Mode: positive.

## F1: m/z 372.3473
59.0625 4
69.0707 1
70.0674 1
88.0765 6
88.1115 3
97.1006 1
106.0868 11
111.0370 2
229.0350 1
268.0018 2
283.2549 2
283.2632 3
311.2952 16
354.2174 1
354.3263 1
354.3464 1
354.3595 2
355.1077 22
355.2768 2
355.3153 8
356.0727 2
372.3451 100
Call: Composition C22H46NO3+; not identified further. This scan alone may not settle the call. RT 185 s.

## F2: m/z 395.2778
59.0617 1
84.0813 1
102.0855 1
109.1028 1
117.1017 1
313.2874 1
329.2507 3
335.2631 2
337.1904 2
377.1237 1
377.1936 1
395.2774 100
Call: Fragments with one fitting formula: 117.1017 C5H13N2O+, 84.0813 C5H10N+. No confident formula. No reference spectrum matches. RT 192 s.

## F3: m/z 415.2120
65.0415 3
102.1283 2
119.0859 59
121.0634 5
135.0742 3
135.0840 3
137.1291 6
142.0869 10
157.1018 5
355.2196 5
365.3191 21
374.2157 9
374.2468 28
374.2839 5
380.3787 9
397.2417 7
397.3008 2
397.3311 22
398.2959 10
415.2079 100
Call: Fragments with one fitting formula: 157.1018 C12H13+, 142.0869 C7H12NO2+, 119.0859 C9H11+. No confident formula. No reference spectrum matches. RT 192 s.

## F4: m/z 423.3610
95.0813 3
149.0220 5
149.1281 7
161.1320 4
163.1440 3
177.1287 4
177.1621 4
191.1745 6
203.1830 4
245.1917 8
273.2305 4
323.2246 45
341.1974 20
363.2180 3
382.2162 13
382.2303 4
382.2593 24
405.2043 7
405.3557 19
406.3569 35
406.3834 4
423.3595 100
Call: Fragments with one fitting formula: 163.1440 C7H19N2O2+, 161.1320 C12H17+, 149.1281 C6H17N2O2+. No confident formula. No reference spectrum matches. RT 193 s.

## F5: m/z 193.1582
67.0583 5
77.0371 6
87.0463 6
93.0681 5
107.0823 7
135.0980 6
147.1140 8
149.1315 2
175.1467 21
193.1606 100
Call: Losses from the precursor: H2O to 175.1467. Fragments with one fitting formula: 149.1315 C11H17+. No confident formula. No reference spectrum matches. RT 197 s.

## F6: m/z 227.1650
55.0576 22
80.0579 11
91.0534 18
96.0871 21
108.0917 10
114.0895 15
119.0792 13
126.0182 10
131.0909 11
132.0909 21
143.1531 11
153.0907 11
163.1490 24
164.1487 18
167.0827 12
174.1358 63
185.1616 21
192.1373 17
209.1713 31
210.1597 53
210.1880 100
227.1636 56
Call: Tentative composition C13H23O3+. Another ion of the same compound would help confirm this. RT 197 s.

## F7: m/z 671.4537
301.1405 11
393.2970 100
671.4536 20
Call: Tentative composition C38H64NaO8+. RT 201 s.
Annotated peaks: m/z 301.1405 C16H22NaO4+; m/z 393.2970 C22H42NaO4+; m/z 671.4536 C38H64NaO8+ (precursor)

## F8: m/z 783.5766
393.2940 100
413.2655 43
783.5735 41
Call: Tentative composition C46H80NaO8+. This scan alone may not settle the call. RT 206 s.

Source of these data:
Source: Homo sapiens
Study design: Lipidomics of HuH-7_Lok liver cell lines with stable overexpression or shRNA knockdown of NAFLD-associated genes such as PNPLA3, GCKR, PPP1R3B and TM6SF2. All cells were loaded with oleate-BSA before collection. The design compares modified lines with vector or non-targeting controls.
Run details: strain: HuH-7_Lok; dose: 200 µM oleate for 24 h; medium: delipidated serum DMEM; genotype: TM6SF2 knockdown (shRNA); material: HuH-7_Lok liver cell line cells; treatment: BSA-oleate
Title: Metabolomics Workbench ST000679 - GNPS - Functional genomics study on Non Alcoholic fatty liver disease (NAFLD) - part II
